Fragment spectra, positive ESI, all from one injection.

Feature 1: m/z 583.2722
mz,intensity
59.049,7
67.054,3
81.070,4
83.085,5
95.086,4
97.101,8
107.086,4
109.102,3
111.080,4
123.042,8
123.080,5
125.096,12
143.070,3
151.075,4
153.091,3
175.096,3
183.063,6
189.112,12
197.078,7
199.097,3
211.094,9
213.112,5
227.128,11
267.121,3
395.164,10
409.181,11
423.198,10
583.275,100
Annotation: Tentative composition C27H44NaO12+. Observed at 5.2 min.
Annotated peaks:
  m/z 59.049 C3H7O+
  m/z 67.054 C5H7+
  m/z 81.070 C6H9+
  m/z 83.085 C6H11+
  m/z 95.086 C7H11+
  m/z 97.101 C7H13+
  m/z 107.086 C8H11+
  m/z 109.102 C8H13+
  m/z 111.080 C7H11O+
  m/z 123.042 C5H8NaO2+
  m/z 123.080 C8H11O+
  m/z 125.096 C8H13O+
  m/z 143.070 C7H11O3+
  m/z 151.075 C9H11O2+
  m/z 153.091 C9H13O2+
  m/z 175.096 C8H15O4+
  m/z 183.063 C7H12NaO4+
  m/z 189.112 C9H17O4+
  m/z 197.078 C8H14NaO4+
  m/z 199.097 C10H15O4+
  m/z 211.094 C9H16NaO4+
  m/z 213.112 C11H17O4+
  m/z 227.128 C12H19O4+
  m/z 267.121 C12H20NaO5+
  m/z 423.198 C20H32NaO8+
  m/z 583.275 C27H44NaO12+ (precursor)

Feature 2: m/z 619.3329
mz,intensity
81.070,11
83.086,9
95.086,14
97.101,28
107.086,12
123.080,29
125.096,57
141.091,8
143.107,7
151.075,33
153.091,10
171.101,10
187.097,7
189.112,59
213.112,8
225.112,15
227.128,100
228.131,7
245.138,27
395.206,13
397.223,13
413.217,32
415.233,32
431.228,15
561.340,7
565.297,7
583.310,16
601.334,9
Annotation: Tentative composition C30H51O13+. Observed at 5.2 min.
Annotated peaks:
  m/z 81.070 C6H9+
  m/z 83.086 C6H11+
  m/z 95.086 C7H11+
  m/z 97.101 C7H13+
  m/z 107.086 C8H11+
  m/z 123.080 C8H11O+
  m/z 125.096 C8H13O+
  m/z 141.091 C8H13O2+
  m/z 143.107 C8H15O2+
  m/z 151.075 C9H11O2+
  m/z 153.091 C9H13O2+
  m/z 171.101 C9H15O3+
  m/z 187.097 C9H15O4+
  m/z 189.112 C9H17O4+
  m/z 213.112 C11H17O4+
  m/z 225.112 C12H17O4+
  m/z 227.128 C12H19O4+
  m/z 245.138 C12H21O5+
  m/z 395.206 C21H31O7+
  m/z 397.223 C21H33O7+
  m/z 413.217 C21H33O8+
  m/z 415.233 C21H35O8+
  m/z 431.228 C21H35O9+
  m/z 583.310 C30H47O11+

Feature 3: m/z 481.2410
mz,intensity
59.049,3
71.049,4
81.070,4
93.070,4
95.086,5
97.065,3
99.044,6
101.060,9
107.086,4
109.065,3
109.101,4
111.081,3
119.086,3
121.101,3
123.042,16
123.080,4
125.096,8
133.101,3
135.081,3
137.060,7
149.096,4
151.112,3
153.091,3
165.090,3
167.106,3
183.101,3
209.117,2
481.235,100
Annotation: By mass alone: 153.091 C9H13O2+, 151.112 C10H15O+, 149.096 C10H13O+, 137.060 C8H9O2+, 135.081 C9H11O+, 133.101 C10H13+, 125.096 C8H13O+, 123.080 C8H11O+, 121.101 C9H13+, 119.086 C9H11+, 111.081 C7H11O+, 109.101 C8H13+, 109.065 C7H9O+, 107.086 C8H11+, 101.060 C5H9O2+, 99.044 C5H7O2+, 97.065 C6H9O+, 95.086 C7H11+, 93.070 C7H9+, 81.070 C6H9+, 71.049 C4H7O+, 59.049 C3H7O+. Formula candidates: C23H38NaO9+ (score 0.28, explains 100%). Observed at 5.3 min.

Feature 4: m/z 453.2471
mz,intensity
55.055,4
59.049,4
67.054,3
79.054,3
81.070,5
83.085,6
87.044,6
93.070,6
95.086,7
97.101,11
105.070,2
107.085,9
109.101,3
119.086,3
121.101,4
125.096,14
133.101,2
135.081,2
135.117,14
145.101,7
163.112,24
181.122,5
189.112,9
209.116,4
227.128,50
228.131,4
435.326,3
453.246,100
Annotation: Possibly a dimer of the ion at 227.128. By mass alone: 163.112 C11H15O+, 145.101 C11H13+, 135.117 C10H15+, 125.096 C8H13O+, 121.101 C9H13+, 119.086 C9H11+, 109.101 C8H13+, 107.085 C8H11+, 97.101 C7H13+, 95.086 C7H11+, 93.070 C7H9+, 87.044 C4H7O2+, 83.085 C6H11+, 81.070 C6H9+, 79.054 C6H7+, 67.054 C5H7+, 59.049 C3H7O+, 55.055 C4H7+. Formula candidates: C24H37O8+ (score 0.26, explains 93%). Observed at 5.3 min.

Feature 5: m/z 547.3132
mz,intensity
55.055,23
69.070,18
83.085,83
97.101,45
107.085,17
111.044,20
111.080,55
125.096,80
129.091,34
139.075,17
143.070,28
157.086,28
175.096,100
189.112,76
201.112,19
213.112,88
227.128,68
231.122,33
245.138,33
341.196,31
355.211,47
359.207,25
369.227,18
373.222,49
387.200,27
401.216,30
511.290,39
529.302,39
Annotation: Tentative composition C27H47O11+. Observed at 5.3 min.
Annotated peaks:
  m/z 55.055 C4H7+
  m/z 69.070 C5H9+
  m/z 83.085 C6H11+
  m/z 97.101 C7H13+
  m/z 107.085 C8H11+
  m/z 111.044 C6H7O2+
  m/z 111.080 C7H11O+
  m/z 125.096 C8H13O+
  m/z 129.091 C7H13O2+
  m/z 139.075 C8H11O2+
  m/z 143.070 C7H11O3+
  m/z 157.086 C8H13O3+
  m/z 175.096 C8H15O4+
  m/z 189.112 C9H17O4+
  m/z 201.112 C10H17O4+
  m/z 213.112 C11H17O4+
  m/z 227.128 C12H19O4+
  m/z 231.122 C11H19O5+
  m/z 245.138 C12H21O5+
  m/z 341.196 C18H29O6+
  m/z 355.211 C19H31O6+
  m/z 359.207 C18H31O7+
  m/z 369.227 C20H33O6+
  m/z 373.222 C19H33O7+
  m/z 387.200 C19H31O8+
  m/z 401.216 C20H33O8+
  m/z 511.290 C27H43O9+
  m/z 529.302 C27H45O10+

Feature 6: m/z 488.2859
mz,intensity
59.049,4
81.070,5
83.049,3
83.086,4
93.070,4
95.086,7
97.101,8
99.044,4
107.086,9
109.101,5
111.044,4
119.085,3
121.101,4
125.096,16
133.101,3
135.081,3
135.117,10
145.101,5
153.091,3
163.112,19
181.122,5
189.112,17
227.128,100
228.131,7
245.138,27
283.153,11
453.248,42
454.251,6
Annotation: Tentative composition C24H42NO9+. This ion alone may not settle the call. Estimated probability 0.69. Observed at 5.3 min.
Annotated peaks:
  m/z 81.070 C6H9+
  m/z 83.086 C6H11+
  m/z 93.070 C7H9+
  m/z 95.086 C7H11+
  m/z 97.101 C7H13+
  m/z 107.086 C8H11+
  m/z 109.101 C8H13+
  m/z 125.096 C8H13O+
  m/z 135.117 C10H15+
  m/z 145.101 C11H13+
  m/z 163.112 C11H15O+
  m/z 181.122 C11H17O2+
  m/z 189.112 C9H17O4+
  m/z 227.128 C12H19O4+
  m/z 245.138 C12H21O5+
  m/z 283.153 C15H23O5+
  m/z 453.248 C24H37O8+

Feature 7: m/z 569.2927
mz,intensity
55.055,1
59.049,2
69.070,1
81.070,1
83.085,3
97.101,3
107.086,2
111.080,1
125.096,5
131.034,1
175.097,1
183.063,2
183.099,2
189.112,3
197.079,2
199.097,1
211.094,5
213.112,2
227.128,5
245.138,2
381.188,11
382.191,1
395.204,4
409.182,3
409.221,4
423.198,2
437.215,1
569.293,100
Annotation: Tentative composition C27H46NaO11+. Estimated probability 0.64. Observed at 5.3 min.
Annotated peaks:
  m/z 55.055 C4H7+
  m/z 59.049 C3H7O+
  m/z 69.070 C5H9+
  m/z 81.070 C6H9+
  m/z 83.085 C6H11+
  m/z 97.101 C7H13+
  m/z 107.086 C8H11+
  m/z 111.080 C7H11O+
  m/z 125.096 C8H13O+
  m/z 131.034 C5H7O4+
  m/z 175.097 C8H15O4+
  m/z 183.063 C7H12NaO4+
  m/z 183.099 C8H16NaO3+
  m/z 189.112 C9H17O4+
  m/z 197.079 C8H14NaO4+
  m/z 199.097 C10H15O4+
  m/z 211.094 C9H16NaO4+
  m/z 213.112 C11H17O4+
  m/z 227.128 C12H19O4+
  m/z 245.138 C12H21O5+
  m/z 381.188 C18H30NaO7+
  m/z 395.204 C19H32NaO7+
  m/z 409.182 C19H30NaO8+
  m/z 409.221 C22H33O7+
  m/z 423.198 C20H32NaO8+
  m/z 437.215 C21H34NaO8+
  m/z 569.293 C27H46NaO11+ (precursor)

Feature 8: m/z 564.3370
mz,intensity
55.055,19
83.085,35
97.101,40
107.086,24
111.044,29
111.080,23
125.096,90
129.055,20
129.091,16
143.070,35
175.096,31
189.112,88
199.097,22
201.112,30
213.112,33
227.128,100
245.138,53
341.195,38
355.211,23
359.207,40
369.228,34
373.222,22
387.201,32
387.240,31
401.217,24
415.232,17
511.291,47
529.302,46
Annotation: Tentative composition C27H50NO11+. Observed at 5.3 min.
Annotated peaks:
  m/z 55.055 C4H7+
  m/z 83.085 C6H11+
  m/z 97.101 C7H13+
  m/z 107.086 C8H11+
  m/z 111.044 C6H7O2+
  m/z 111.080 C7H11O+
  m/z 125.096 C8H13O+
  m/z 129.055 C6H9O3+
  m/z 129.091 C7H13O2+
  m/z 143.070 C7H11O3+
  m/z 175.096 C8H15O4+
  m/z 189.112 C9H17O4+
  m/z 199.097 C10H15O4+
  m/z 201.112 C10H17O4+
  m/z 213.112 C11H17O4+
  m/z 227.128 C12H19O4+
  m/z 245.138 C12H21O5+
  m/z 341.195 C18H29O6+
  m/z 355.211 C19H31O6+
  m/z 359.207 C18H31O7+
  m/z 369.228 C20H33O6+
  m/z 373.222 C19H33O7+
  m/z 387.201 C19H31O8+
  m/z 401.217 C20H33O8+
  m/z 415.232 C21H35O8+
  m/z 511.291 C27H43O9+
  m/z 529.302 C27H45O10+

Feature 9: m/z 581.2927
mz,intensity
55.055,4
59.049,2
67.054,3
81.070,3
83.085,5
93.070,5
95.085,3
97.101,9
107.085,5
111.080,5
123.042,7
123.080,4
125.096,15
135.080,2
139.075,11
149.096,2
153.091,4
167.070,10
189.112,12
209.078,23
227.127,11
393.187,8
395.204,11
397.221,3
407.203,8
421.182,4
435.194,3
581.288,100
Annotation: By mass alone: 149.096 C10H13O+, 135.080 C9H11O+, 125.096 C8H13O+, 123.080 C8H11O+, 111.080 C7H11O+, 107.085 C8H11+, 97.101 C7H13+, 95.085 C7H11+, 93.070 C7H9+, 83.085 C6H11+, 81.070 C6H9+, 67.054 C5H7+, 59.049 C3H7O+, 55.055 C4H7+. Formula candidates: C28H46NaO11+ (score 0.15, explains 95%). Observed at 5.3 min.

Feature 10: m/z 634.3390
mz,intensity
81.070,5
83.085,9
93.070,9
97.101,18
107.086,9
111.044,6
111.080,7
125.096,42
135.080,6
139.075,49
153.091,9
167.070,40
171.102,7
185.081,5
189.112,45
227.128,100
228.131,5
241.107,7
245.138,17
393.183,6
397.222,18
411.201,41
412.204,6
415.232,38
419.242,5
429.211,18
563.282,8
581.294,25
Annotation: By mass alone: 171.102 C9H15O3+, 139.075 C8H11O2+, 135.080 C9H11O+, 125.096 C8H13O+, 111.080 C7H11O+, 111.044 C6H7O2+, 107.086 C8H11+, 97.101 C7H13+, 93.070 C7H9+, 83.085 C6H11+, 81.070 C6H9+. Formula candidates: C32H53NNaO8S+ (score 0.08, explains 92%). Observed at 5.3 min.

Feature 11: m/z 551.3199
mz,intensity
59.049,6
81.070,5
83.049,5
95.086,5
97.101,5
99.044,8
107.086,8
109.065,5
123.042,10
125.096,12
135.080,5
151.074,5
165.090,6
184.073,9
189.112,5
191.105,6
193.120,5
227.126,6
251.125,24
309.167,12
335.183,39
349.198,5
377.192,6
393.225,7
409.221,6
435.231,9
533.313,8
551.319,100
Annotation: Tentative composition C28H48NaO9+. Estimated probability 0.69. Observed at 5.3 min.
Annotated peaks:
  m/z 59.049 C3H7O+
  m/z 81.070 C6H9+
  m/z 83.049 C5H7O+
  m/z 95.086 C7H11+
  m/z 97.101 C7H13+
  m/z 99.044 C5H7O2+
  m/z 107.086 C8H11+
  m/z 109.065 C7H9O+
  m/z 123.042 C5H8NaO2+
  m/z 125.096 C8H13O+
  m/z 135.080 C9H11O+
  m/z 151.074 C7H12NaO2+
  m/z 165.090 C10H13O2+
  m/z 184.073 C9H12O4+•
  m/z 189.112 C9H17O4+
  m/z 191.105 C10H16NaO2+
  m/z 193.120 C10H18NaO2+
  m/z 251.125 C12H20NaO4+
  m/z 309.167 C15H26NaO5+
  m/z 335.183 C17H28NaO5+
  m/z 349.198 C18H30NaO5+
  m/z 393.225 C20H34NaO6+
  m/z 551.319 C28H48NaO9+ (precursor)

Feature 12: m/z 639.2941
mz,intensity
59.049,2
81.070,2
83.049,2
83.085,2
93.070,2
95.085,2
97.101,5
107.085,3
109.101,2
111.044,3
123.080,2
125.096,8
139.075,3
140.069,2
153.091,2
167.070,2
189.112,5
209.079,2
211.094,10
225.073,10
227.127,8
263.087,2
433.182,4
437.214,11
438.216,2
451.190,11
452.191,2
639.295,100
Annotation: By mass alone: 153.091 C9H13O2+, 125.096 C8H13O+, 123.080 C8H11O+, 111.044 C6H7O2+, 109.101 C8H13+, 107.085 C8H11+, 97.101 C7H13+, 95.085 C7H11+, 93.070 C7H9+, 83.085 C6H11+, 83.049 C5H7O+, 81.070 C6H9+, 59.049 C3H7O+. Observed at 5.3 min.

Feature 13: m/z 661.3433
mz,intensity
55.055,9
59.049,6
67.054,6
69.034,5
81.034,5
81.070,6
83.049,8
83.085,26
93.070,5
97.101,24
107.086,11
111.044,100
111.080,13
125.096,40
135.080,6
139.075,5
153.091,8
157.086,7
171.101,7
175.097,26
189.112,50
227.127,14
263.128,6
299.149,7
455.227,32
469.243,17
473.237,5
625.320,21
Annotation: Tentative composition C32H53O14+. Estimated probability 0.82. Observed at 5.3 min.
Annotated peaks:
  m/z 55.055 C4H7+
  m/z 59.049 C3H7O+
  m/z 67.054 C5H7+
  m/z 69.034 C4H5O+
  m/z 81.034 C5H5O+
  m/z 81.070 C6H9+
  m/z 83.049 C5H7O+
  m/z 83.085 C6H11+
  m/z 93.070 C7H9+
  m/z 97.101 C7H13+
  m/z 107.086 C8H11+
  m/z 111.044 C6H7O2+
  m/z 111.080 C7H11O+
  m/z 125.096 C8H13O+
  m/z 135.080 C9H11O+
  m/z 139.075 C8H11O2+
  m/z 153.091 C9H13O2+
  m/z 157.086 C8H13O3+
  m/z 171.101 C9H15O3+
  m/z 175.097 C8H15O4+
  m/z 189.112 C9H17O4+
  m/z 227.127 C12H19O4+
  m/z 263.128 C15H19O4+
  m/z 299.149 C15H23O6+
  m/z 455.227 C23H35O9+
  m/z 469.243 C24H37O9+
  m/z 473.237 C23H37O10+
  m/z 625.320 C32H49O12+

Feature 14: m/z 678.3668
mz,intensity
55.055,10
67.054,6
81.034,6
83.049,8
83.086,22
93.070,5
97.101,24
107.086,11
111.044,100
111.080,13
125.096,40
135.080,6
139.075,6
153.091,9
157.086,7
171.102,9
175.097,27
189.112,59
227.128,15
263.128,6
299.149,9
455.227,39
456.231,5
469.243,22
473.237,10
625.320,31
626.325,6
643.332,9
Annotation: Tentative composition C32H56NO14+. Estimated probability 0.60. Observed at 5.3 min.
Annotated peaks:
  m/z 55.055 C4H7+
  m/z 67.054 C5H7+
  m/z 81.034 C5H5O+
  m/z 83.049 C5H7O+
  m/z 83.086 C6H11+
  m/z 93.070 C7H9+
  m/z 97.101 C7H13+
  m/z 107.086 C8H11+
  m/z 111.044 C6H7O2+
  m/z 111.080 C7H11O+
  m/z 125.096 C8H13O+
  m/z 135.080 C9H11O+
  m/z 139.075 C8H11O2+
  m/z 153.091 C9H13O2+
  m/z 157.086 C8H13O3+
  m/z 171.102 C9H15O3+
  m/z 175.097 C8H15O4+
  m/z 189.112 C9H17O4+
  m/z 227.128 C12H19O4+
  m/z 263.128 C15H19O4+
  m/z 299.149 C15H23O6+
  m/z 455.227 C23H35O9+
  m/z 469.243 C24H37O9+
  m/z 473.237 C23H37O10+
  m/z 625.320 C32H49O12+
  m/z 643.332 C32H51O13+

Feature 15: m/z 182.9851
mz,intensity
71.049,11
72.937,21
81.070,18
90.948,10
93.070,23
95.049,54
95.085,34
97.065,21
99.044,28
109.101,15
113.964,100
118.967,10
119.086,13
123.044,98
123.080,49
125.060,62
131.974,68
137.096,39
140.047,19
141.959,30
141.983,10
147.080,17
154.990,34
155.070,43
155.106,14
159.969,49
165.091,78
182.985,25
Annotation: Reads as iron adduct ion (FeC5H7N2O2+). Estimated probability 0.93. Observed at 5.4 min.

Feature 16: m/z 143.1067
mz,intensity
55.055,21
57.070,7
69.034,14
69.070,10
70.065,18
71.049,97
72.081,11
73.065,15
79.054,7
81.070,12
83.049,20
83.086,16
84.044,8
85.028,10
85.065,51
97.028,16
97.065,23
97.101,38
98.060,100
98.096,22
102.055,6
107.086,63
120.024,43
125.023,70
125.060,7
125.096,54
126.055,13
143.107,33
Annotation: Precursor loses H2O to 125.096, 2 H2O to 107.086, CH2O2 to 97.101, C2H6O to 97.065. By mass alone: 125.096 C8H13O+, 98.096 C6H12N+, 98.060 C5H8NO+, 97.101 C7H13+, 97.065 C6H9O+, 85.065 C5H9O+, 85.028 C4H5O2+, 84.044 C4H6NO+, 83.086 C6H11+, 83.049 C5H7O+, 81.070 C6H9+, 73.065 C4H9O+, 72.081 C4H10N+, 71.049 C4H7O+, 70.065 C4H8N+, 69.070 C5H9+, 69.034 C4H5O+, 57.070 C4H9+, 55.055 C4H7+. Possible markers: 70.065 (proline immonium). Observed at 5.4 min.

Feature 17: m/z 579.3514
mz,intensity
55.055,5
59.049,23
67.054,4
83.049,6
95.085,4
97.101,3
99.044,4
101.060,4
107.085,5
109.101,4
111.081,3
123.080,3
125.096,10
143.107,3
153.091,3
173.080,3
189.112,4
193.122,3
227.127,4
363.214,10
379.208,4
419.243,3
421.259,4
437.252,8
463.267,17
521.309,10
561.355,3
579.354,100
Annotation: By mass alone: 153.091 C9H13O2+, 143.107 C8H15O2+, 125.096 C8H13O+, 123.080 C8H11O+, 111.081 C7H11O+, 109.101 C8H13+, 107.085 C8H11+, 101.060 C5H9O2+, 99.044 C5H7O2+, 97.101 C7H13+, 95.085 C7H11+, 83.049 C5H7O+, 67.054 C5H7+, 59.049 C3H7O+, 55.055 C4H7+. Observed at 5.4 min.

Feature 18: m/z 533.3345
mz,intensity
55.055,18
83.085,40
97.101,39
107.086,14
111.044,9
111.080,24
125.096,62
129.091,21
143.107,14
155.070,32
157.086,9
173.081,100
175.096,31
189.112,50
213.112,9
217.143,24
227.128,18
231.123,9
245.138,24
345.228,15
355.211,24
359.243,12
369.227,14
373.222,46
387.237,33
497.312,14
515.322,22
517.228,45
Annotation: Tentative composition C27H49O10+. Observed at 5.4 min.
Annotated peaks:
  m/z 55.055 C4H7+
  m/z 83.085 C6H11+
  m/z 97.101 C7H13+
  m/z 107.086 C8H11+
  m/z 111.044 C6H7O2+
  m/z 111.080 C7H11O+
  m/z 125.096 C8H13O+
  m/z 129.091 C7H13O2+
  m/z 143.107 C8H15O2+
  m/z 155.070 C8H11O3+
  m/z 157.086 C8H13O3+
  m/z 173.081 C8H13O4+
  m/z 175.096 C8H15O4+
  m/z 189.112 C9H17O4+
  m/z 213.112 C11H17O4+
  m/z 217.143 C11H21O4+
  m/z 227.128 C12H19O4+
  m/z 231.123 C11H19O5+
  m/z 245.138 C12H21O5+
  m/z 345.228 C18H33O6+
  m/z 355.211 C19H31O6+
  m/z 359.243 C19H35O6+
  m/z 369.227 C20H33O6+
  m/z 373.222 C19H33O7+
  m/z 387.237 C20H35O7+
  m/z 497.312 C27H45O8+
  m/z 515.322 C27H47O9+

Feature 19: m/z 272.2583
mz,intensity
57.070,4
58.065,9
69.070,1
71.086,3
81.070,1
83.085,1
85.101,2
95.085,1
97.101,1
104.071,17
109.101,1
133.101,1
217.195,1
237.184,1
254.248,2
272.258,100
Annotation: [M+H]+ of C16H33NO2; probably 2-(Dodecyldimethylammonio)acetate, CCCCCCCCCCCC[N+](C)(C)CC(=O)[O-] or a near isomer. Class: Carboxylic acids and derivatives. Estimated probability 0.81. Observed at 5.4 min.
Annotated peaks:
  m/z 57.070 C4H9+
  m/z 58.065 C3H8N+
  m/z 69.070 C5H9+
  m/z 71.086 C5H11+
  m/z 81.070 C6H9+
  m/z 83.085 C6H11+
  m/z 85.101 C6H13+
  m/z 95.085 C7H11+
  m/z 97.101 C7H13+
  m/z 104.071 C4H10NO2+
  m/z 109.101 C8H13+
  m/z 254.248 C16H32NO+
  m/z 272.258 C16H34NO2+ (precursor)
Possible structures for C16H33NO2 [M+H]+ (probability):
  2-(Dodecyldimethylammonio)acetate, CCCCCCCCCCCC[N+](C)(C)CC(=O)[O-] (0.81)
  something else (0.19)

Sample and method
Source given for the study: built environment
Instrument: Q Exactive
Preparation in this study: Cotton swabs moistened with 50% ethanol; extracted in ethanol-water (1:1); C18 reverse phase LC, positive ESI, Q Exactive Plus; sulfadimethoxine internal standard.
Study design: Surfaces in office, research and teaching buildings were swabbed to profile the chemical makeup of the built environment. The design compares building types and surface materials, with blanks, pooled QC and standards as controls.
Setting: office building
Material: wood surface swab
Method: C18 positive ESI Q Exactive Plus
Surface location: couch_Rarmrest
Extract: 50% ethanol
Data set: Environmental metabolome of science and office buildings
